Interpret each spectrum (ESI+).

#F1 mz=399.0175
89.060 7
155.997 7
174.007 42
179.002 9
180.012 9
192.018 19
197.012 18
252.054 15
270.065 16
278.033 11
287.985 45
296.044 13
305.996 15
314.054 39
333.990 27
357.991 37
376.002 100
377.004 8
Fragments with one fitting formula: 89.060 C4H9O2+. No formula scored well. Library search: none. Elutes at 0.6 min.

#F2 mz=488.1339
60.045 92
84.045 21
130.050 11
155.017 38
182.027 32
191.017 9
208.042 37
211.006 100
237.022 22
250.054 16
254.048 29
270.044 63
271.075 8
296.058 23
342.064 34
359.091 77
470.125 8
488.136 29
Losses from the precursor: C5H7NO3 to 359.091. Fragments with one fitting formula: 130.050 C5H8NO3+, 84.045 C4H6NO+, 60.045 C2H6NO+. Tentative formulas, best first: C22H27NNaO8S+, score 0.21. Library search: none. Elutes at 0.9 min.

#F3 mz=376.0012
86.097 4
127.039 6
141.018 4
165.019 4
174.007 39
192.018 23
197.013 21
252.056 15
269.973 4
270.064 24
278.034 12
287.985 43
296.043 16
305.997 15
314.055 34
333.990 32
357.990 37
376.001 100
Losses from the precursor: H2O to 357.990, C2H2O to 333.990, SO3 to 296.043. Fragments with one fitting formula: 86.097 C5H12N+. Tentative formulas, best first: C11H16KNO7PS+, score 0.15. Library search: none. Elutes at 0.6 min.

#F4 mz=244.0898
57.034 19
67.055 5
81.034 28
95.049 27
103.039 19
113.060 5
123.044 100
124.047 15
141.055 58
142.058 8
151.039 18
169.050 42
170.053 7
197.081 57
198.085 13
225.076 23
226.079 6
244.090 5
Fragments with one fitting formula: 103.039 C4H7O3+, 57.034 C3H5O+. No formula scored well. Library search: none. Elutes at 0.4 min.

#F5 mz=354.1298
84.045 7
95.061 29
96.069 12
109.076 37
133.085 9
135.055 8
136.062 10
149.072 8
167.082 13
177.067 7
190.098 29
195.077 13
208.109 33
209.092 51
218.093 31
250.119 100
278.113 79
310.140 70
Losses from the precursor: CO2 to 310.140. Tentative formulas, best first: C15H20N3O7+, score 0.50. The first would be C15H19N3O7 as [M+H]+. If C15H20N3O7+: peaks explained: 310.140 C14H20N3O5+, 278.113 C13H16N3O4+, 250.119 C12H16N3O3+, 218.093 C11H12N3O2+, 209.092 C10H13N2O3+, 208.109 C10H14N3O2+, 195.077 C9H11N2O3+, 190.098 C10H12N3O+, 177.067 C9H9N2O2+, 167.082 C8H11N2O2+, 149.072 C8H9N2O+, 135.055 C7H7N2O+, 133.085 C6H13O3+, 109.076 C6H9N2+, 95.061 C5H7N2+, 84.045 C4H6NO+. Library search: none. Elutes at 1.0 min.

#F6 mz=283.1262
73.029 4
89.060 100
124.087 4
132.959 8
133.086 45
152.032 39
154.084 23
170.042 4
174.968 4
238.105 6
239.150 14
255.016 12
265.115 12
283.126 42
[M+Na]+ of C11H20N2O5; a weak lead is gamma-Glutamylleucine, CC(C)CC(NC(=O)CCC(N)C(=O)O)C(=O)O or something close to it. Likely class: Carboxylic acids and derivatives. Elutes at 1.0 min.
Fragment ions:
- 89.060: C4H9O2+
- 133.086: C6H13O3+
- 152.032: C5H7NNaO3+
- 154.084: C6H13NNaO2+
- 238.105: C10H17NNaO4+
- 265.115: C11H18N2NaO4+
- 283.126: C11H20N2NaO5+ (precursor)
Possible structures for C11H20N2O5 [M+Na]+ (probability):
- gamma-Glutamylleucine, CC(C)CC(NC(=O)CCC(N)C(=O)O)C(=O)O (0.19)
- 2-[[(4S)-4-amino-4-carboxybutanoyl]amino]hexanoic acid, CCCCC(NC(=O)CCC(N)C(=O)O)C(=O)O (0.05)
- gamma-Glu-Ile, CCC(C)C(NC(=O)CCC(N)C(=O)O)C(=O)O (0.03)
- something else (0.73)

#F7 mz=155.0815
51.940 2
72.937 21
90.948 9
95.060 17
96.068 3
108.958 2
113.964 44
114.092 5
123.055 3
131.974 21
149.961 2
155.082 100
Reads as inorganic or metal-containing ion. Elutes at 1.0 min.

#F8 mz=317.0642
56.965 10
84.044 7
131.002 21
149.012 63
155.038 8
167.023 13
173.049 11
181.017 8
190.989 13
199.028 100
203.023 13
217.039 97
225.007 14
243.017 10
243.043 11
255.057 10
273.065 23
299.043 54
Fragments with one fitting formula: 84.044 C4H6NO+. No formula scored well. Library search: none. Elutes at 0.4 min.

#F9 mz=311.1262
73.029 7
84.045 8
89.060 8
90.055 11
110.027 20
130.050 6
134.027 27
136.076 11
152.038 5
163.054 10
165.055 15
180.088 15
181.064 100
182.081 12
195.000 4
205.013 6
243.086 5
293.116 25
Likely formula C11H22N2O6S ([M+H]+, ion C11H23N2O6S+). Elutes at 0.5 min.
Fragment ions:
- 73.029: C3H5O2+
- 84.045: C4H6NO+
- 89.060: C4H9O2+
- 90.055: C3H8NO2+
- 110.027: C2H8NO2S+
- 130.050: C5H8NO3+
- 134.027: C4H8NO2S+
- 136.076: C8H10NO+
- 152.038: C4H10NO3S+
- 163.054: C5H11N2O2S+
- 165.055: C9H9O3+
- 181.064: C5H13N2O3S+
- 182.081: C9H12NO3+
- 293.116: C11H21N2O5S+
Possible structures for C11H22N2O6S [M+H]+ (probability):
- CC(C)(CO)C(O)C(=O)NCCC(=O)NCCS(=O)O (in silico) (0.22)
- something else (0.78)

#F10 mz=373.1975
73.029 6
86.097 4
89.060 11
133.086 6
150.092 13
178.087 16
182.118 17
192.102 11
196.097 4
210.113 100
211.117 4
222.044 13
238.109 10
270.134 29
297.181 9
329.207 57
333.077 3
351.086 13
Losses from the precursor: CO2 to 329.207. Fragments with one fitting formula: 150.092 C9H12NO+, 133.086 C6H13O3+, 89.060 C4H9O2+, 73.029 C3H5O2+. Tentative formulas, best first: C17H29N2O7+, score 0.11. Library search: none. Elutes at 1.3 min.

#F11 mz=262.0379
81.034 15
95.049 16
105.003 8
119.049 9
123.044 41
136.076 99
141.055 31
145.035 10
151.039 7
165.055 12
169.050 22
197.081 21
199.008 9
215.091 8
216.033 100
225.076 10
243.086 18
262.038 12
Best ion formula, uncertain: C9H12NO6S+. The call may need more than this one scan. Elutes at 0.4 min.
Fragment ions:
- 81.034: C5H5O+
- 95.049: C6H7O+
- 119.049: C8H7O+
- 123.044: C7H7O2+
- 136.076: C8H10NO+
- 141.055: C7H9O3+
- 151.039: C8H7O3+
- 165.055: C9H9O3+
- 169.050: C8H9O4+
- 216.033: C8H10NO4S+
- 262.038: C9H12NO6S+ (precursor)
Possible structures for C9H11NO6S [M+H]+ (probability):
- tyrosine O-sulfate, NC(Cc1ccc(OS(=O)(=O)O)cc1)C(=O)O (0.38)
- something else (0.62)

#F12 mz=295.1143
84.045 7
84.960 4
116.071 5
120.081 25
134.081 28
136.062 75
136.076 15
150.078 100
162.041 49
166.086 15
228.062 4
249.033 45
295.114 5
Likely formula C11H14N6O4 ([M+H]+, ion C11H15N6O4+). Elutes at 1.5 min.
Fragment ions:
- 84.045: C4H6NO+
- 116.071: C5H10NO2+
- 120.081: C8H10N+
- 134.081: C5H12NO3+
- 136.062: C5H6N5+
- 136.076: C8H10NO+
- 150.078: C6H8N5+
- 162.041: C6H4N5O+
- 295.114: C11H15N6O4+ (precursor)
Possible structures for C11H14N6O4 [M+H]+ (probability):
- NC(=O)Nc1ncnc2c1ncn2C1CC(O)C(CO)O1 (0.23)
- something else (0.77)

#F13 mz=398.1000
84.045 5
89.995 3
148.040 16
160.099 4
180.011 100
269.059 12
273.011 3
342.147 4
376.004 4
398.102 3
Losses from the precursor: C5H7NO3 to 269.059. Fragments with one fitting formula: 84.045 C4H6NO+. No formula scored well. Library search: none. Elutes at 0.9 min.

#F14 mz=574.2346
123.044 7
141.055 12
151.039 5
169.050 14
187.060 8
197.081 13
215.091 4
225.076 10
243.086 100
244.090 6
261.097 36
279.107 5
Likely formula C22H36O16 ([M+NH4]+, ion C22H40NO16+). Elutes at 0.5 min.
Fragment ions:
- 123.044: C7H7O2+
- 141.055: C7H9O3+
- 151.039: C8H7O3+
- 169.050: C8H9O4+
- 187.060: C8H11O5+
- 197.081: C10H13O4+
- 225.076: C11H13O5+
- 243.086: C11H15O6+
- 261.097: C11H17O7+
- 279.107: C11H19O8+

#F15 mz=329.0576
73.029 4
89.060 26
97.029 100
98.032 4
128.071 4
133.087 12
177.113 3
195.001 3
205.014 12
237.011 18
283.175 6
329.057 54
Fragments with one fitting formula: 89.060 C4H9O2+. No formula scored well. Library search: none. Elutes at 0.7 min.

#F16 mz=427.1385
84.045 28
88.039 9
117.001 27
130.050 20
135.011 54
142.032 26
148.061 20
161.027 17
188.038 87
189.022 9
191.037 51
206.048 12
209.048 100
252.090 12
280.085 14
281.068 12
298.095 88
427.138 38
Losses from the precursor: C5H7NO3 to 298.095. Fragments with one fitting formula: 130.050 C5H8NO3+, 88.039 C3H6NO2+, 84.045 C4H6NO+. Tentative formulas, best first: C15H27N2O10S+, score 0.44. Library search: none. Elutes at 0.4 min.

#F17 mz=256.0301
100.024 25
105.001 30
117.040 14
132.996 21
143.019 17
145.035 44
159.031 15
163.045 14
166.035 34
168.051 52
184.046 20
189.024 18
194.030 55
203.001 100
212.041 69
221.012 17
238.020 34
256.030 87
Losses from the precursor: H2O to 238.020, CO2 to 212.041. No formula scored well. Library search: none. Elutes at 0.4 min.

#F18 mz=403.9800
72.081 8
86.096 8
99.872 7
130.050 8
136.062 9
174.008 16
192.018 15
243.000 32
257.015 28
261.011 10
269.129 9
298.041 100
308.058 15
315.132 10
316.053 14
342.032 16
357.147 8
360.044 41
Fragments with one fitting formula: 130.050 C5H8NO3+, 86.096 C5H12N+, 72.081 C4H10N+. No formula scored well. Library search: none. Elutes at 1.5 min.

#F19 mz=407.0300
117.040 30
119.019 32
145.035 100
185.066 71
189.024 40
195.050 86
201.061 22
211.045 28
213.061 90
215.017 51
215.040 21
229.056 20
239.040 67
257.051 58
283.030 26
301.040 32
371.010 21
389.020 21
Losses from the precursor: H2O to 389.020, 2 H2O to 371.010. No formula scored well. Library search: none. Elutes at 0.4 min.

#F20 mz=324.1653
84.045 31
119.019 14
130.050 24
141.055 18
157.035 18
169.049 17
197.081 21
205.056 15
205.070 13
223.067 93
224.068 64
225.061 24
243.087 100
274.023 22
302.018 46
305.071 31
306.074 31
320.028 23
Fragments with one fitting formula: 130.050 C5H8NO3+, 84.045 C4H6NO+. No formula scored well. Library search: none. Elutes at 0.4 min.

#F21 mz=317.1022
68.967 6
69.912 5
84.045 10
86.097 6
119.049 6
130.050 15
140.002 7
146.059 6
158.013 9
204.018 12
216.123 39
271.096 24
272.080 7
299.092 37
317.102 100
Losses from the precursor: H2O to 299.092, CH3NO to 272.080, CH2O2 to 271.096. Fragments with one fitting formula: 130.050 C5H8NO3+, 86.097 C5H12N+, 84.045 C4H6NO+. No formula scored well. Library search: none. Elutes at 1.0 min.

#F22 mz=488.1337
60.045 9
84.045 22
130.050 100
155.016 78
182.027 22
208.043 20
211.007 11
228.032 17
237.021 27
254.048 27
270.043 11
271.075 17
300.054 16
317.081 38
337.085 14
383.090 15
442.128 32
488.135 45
Losses from the precursor: CH2O2 to 442.128. Fragments with one fitting formula: 130.050 C5H8NO3+, 84.045 C4H6NO+, 60.045 C2H6NO+. Tentative formulas, best first: C19H26N3O10S+, score 0.29. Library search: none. Elutes at 0.5 min.

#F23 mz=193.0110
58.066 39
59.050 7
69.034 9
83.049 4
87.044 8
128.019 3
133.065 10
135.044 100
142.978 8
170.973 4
Fragments with one fitting formula: 69.034 C4H5O+. No formula scored well. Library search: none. Elutes at 1.5 min.

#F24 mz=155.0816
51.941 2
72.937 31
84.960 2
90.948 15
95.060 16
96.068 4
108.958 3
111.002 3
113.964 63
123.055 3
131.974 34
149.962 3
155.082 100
Reads as inorganic or metal-containing ion. Elutes at 1.5 min.

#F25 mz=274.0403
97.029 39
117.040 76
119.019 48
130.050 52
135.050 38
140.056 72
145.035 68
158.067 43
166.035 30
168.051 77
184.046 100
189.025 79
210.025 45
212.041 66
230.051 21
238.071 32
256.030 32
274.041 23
Losses from the precursor: H2O to 256.030, CO2 to 230.051, CH2O2 + H2O to 210.025. No formula scored well. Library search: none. Elutes at 0.4 min.

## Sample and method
Source given for the study: environmental samples
Mass spectrometer: Q Exactive
Preparation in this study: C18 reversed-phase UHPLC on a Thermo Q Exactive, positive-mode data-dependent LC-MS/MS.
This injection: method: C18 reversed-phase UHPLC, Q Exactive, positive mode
Title: EMP 500 Metabolomics
